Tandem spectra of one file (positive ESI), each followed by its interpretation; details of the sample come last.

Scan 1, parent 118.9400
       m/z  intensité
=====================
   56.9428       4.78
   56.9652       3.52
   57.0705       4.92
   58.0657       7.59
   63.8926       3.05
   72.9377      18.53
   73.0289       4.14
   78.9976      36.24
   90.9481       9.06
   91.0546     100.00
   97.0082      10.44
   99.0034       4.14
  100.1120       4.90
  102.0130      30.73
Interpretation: No confident formula. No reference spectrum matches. RT = 5.8 min

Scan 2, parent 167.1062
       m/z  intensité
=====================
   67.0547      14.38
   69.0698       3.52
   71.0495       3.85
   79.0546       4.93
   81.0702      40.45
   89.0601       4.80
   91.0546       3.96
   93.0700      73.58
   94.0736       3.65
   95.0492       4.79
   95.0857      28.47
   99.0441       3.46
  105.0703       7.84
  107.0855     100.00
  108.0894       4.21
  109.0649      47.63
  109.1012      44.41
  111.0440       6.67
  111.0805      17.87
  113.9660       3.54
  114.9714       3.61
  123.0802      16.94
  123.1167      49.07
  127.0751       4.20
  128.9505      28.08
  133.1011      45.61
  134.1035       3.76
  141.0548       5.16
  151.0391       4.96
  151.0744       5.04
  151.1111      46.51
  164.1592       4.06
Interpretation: Precursor loses CO2 to 123.1167, C2H4O2 to 107.0855. Main product ions: 123.1167 C9H15+, 109.1012 C8H13+, 109.0649 C7H9O+, 107.0855 C8H11+, 93.0700 C7H9+, 81.0702 C6H9+. Ion C10H15O2+, likely [M+H]+ of C10H14O2; structure open. RT = 5.8 min.
Possible structures for C10H14O2 [M+H]+ (probability): Nepetalactone, CC1=COC(=O)C2C(C)CCC12 (7%); Wine lactone, CC1=CC2OC(=O)C(C)C2CC1 (4%); not listed (89%)

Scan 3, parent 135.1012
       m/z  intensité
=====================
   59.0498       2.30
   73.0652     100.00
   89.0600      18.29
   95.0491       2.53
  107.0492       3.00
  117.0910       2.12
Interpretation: Precursor loses C2H6O to 89.0600. Fragment formulas: 89.0600 C4H9O2+, 73.0652 C4H9O+. [M+H]+ of C6H14O3, probably 2-(2-Ethoxyethoxy)ethanol, CCOCCOCCO. Class: Organooxygen compounds. RT = 5.8 min.
Possible structures for C6H14O3 [M+H]+ (probability): 2-(2-Ethoxyethoxy)ethanol, CCOCCOCCO (80%); not listed (20%)

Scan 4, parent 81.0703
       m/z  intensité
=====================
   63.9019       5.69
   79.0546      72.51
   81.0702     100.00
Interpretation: Composition C6H9+; not identified further. This scan alone may not settle the call. RT = 5.8 min

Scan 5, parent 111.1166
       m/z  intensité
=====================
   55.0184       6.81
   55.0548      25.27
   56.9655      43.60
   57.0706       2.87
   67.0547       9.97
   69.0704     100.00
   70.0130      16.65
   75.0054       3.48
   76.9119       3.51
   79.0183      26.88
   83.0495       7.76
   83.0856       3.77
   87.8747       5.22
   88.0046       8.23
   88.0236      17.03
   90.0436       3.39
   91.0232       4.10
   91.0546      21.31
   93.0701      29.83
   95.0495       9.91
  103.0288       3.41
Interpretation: Precursor loses C3H6 to 69.0704, C4H8 to 55.0548. Composition C8H15+; not identified further. This scan alone may not settle the call. RT = 5.8 min

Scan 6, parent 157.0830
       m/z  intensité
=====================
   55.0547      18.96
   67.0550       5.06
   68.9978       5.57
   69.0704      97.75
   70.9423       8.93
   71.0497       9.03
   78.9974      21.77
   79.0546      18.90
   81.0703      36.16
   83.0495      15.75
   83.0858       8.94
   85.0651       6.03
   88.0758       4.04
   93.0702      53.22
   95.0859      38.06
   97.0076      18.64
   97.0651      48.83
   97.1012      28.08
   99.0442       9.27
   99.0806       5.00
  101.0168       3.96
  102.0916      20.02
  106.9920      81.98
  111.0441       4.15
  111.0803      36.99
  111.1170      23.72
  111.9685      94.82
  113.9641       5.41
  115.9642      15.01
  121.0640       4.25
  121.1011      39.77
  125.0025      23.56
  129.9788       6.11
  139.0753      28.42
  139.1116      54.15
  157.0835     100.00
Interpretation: Tentative composition C6H14NaO3+. Another ion of the same compound would help confirm this. Much of the strong signal is not assigned to this ion. RT = 5.9 min

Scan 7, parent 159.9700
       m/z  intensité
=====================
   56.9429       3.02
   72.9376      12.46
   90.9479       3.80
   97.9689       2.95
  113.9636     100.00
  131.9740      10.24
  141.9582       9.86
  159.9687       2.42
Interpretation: Reads as inorganic or metal-containing ion. RT = 5.8 min

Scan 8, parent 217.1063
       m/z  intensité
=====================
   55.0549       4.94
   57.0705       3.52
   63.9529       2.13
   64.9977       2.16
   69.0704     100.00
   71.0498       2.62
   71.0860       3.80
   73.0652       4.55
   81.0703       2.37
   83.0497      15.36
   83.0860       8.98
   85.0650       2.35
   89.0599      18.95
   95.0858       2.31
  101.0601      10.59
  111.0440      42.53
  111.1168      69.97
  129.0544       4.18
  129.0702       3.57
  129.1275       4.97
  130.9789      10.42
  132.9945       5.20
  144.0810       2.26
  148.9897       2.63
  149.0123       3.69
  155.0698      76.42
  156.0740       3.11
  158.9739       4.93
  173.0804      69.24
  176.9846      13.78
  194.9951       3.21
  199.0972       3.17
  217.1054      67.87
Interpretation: Main product ions: 173.0804 C8H13O4+, 155.0698 C8H11O3+, 111.1168 C8H15+, 69.0704 C5H9+. Ion C10H17O5+, likely [M+H]+ of C10H16O5; structure open. RT = 5.8 min.
Possible structures (probability): Lactone G (AA-DEG), O=C1CCCCC(=O)OCCOCCO1 as [M+H]+ (30%); bis(2-hydroxyethyl) hexanedioate, O=C(CCCCC(=O)OCCO)OCCO as [M+H-H2O]+ (10%); 6-[2-(2-hydroxyethoxy)ethoxy]-6-oxohexanoic acid, O=C(O)CCCCC(=O)OCCOCCO as [M+H-H2O]+ (3%); not listed (57%)

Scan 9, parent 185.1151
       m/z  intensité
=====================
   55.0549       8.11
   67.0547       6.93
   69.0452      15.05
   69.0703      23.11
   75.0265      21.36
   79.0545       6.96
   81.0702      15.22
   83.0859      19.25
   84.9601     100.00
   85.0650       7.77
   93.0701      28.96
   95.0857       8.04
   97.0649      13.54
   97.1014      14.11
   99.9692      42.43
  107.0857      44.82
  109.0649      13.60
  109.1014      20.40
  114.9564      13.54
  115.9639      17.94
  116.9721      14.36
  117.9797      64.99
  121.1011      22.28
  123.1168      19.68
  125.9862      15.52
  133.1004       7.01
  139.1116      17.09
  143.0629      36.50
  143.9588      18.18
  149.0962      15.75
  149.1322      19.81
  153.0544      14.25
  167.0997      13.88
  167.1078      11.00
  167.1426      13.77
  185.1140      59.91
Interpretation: No confident formula. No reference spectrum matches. RT = 5.8 min

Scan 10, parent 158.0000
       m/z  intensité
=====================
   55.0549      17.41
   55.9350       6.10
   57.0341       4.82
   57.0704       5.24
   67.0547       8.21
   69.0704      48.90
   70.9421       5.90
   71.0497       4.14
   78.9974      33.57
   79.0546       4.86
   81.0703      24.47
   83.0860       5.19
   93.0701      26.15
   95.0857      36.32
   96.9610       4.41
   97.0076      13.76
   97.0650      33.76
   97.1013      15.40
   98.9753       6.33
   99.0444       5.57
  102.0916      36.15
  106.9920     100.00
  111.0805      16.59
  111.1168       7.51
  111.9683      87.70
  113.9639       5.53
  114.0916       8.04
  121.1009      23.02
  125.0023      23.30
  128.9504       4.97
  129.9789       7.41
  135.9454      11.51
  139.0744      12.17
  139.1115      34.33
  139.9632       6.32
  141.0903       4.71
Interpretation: No confident formula. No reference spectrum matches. RT = 5.9 min

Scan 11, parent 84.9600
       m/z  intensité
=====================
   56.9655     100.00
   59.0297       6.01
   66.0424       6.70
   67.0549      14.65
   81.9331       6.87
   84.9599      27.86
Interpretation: Precursor loses CO to 56.9655. No confident formula. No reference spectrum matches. RT = 5.8 min

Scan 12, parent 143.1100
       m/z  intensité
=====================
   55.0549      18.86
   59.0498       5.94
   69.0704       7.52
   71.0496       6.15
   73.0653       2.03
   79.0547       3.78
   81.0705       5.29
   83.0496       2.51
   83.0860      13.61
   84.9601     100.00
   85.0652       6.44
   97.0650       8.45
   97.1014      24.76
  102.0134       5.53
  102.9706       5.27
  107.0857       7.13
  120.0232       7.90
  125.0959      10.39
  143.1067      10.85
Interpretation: No confident formula. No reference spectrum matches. RT = 5.9 min

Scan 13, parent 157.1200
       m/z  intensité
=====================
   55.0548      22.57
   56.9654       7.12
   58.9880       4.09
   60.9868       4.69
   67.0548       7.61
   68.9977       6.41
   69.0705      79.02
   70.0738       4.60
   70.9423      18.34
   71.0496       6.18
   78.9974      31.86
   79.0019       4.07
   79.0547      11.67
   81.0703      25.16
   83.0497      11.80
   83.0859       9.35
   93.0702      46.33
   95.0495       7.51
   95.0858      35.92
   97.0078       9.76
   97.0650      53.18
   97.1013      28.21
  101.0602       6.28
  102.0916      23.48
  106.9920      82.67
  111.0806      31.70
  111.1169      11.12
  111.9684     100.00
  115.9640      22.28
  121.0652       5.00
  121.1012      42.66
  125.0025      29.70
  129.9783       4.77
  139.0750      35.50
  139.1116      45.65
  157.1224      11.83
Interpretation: Peaks explained: 97.0650 C6H9O+, 93.0702 C7H9+, 69.0705 C5H9+. Composition C9H17O2+; not identified further. RT = 5.9 min

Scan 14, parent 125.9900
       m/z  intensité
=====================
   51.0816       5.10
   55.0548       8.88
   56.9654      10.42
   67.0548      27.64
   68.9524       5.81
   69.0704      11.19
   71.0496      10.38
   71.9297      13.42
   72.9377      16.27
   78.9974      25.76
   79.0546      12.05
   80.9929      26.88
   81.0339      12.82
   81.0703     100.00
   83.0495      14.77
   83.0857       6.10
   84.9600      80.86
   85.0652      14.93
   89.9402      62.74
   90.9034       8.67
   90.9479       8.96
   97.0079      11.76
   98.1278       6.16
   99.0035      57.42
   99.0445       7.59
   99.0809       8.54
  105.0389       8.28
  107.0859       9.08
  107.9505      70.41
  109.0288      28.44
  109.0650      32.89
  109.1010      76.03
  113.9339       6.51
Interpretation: No confident formula. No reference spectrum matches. RT = 5.9 min

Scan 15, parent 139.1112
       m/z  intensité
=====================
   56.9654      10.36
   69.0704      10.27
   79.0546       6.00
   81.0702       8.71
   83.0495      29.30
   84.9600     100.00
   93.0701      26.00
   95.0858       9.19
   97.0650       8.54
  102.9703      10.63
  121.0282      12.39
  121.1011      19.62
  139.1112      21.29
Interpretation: Precursor loses H2O to 121.1011, C2H6O to 93.0701, C4H8 to 83.0495. Assigned ions: 121.1011 C9H13+, 95.0858 C7H11+, 93.0701 C7H9+, 83.0495 C5H7O+, 81.0702 C6H9+, 69.0704 C5H9+. Composition C9H15O+; not identified further. Much of the strong signal is not assigned to this ion. RT = 5.9 min

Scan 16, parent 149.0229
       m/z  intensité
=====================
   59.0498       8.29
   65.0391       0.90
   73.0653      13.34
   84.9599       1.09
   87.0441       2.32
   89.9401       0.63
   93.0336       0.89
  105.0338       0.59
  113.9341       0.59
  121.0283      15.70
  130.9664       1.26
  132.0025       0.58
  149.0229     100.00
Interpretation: Precursor loses CO to 121.0283. Composition C8H5O3+; not identified further. This scan alone may not settle the call. RT = 5.8 min

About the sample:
The study covers: Bacteria, Fungi
Acquired on: Q Exactive Plus
Preparation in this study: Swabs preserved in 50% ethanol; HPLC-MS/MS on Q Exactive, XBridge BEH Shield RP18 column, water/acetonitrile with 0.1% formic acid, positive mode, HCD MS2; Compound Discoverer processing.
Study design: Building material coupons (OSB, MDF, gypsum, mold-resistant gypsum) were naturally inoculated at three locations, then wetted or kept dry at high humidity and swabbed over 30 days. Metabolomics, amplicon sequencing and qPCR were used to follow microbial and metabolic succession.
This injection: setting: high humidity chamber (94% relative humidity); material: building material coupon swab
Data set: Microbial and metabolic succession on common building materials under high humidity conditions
Tags: metabolomics, built environment
MassIVE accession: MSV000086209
